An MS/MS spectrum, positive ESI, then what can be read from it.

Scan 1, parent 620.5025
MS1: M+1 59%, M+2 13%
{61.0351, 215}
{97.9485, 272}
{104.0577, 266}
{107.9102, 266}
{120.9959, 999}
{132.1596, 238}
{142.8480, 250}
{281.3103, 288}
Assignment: Best ion formula, uncertain: C36H71KNO4+. Another ion of the same compound would help confirm this. Much of the strong signal is not assigned to this ion. Eluted at 35.7 min. CE 30.

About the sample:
Organism listed for the study: Reticulitermes speratus
Acquired on: Q Exactive
Sample: organism: Reticulitermes speratus; sex: male; tissue: Primary king midgut content
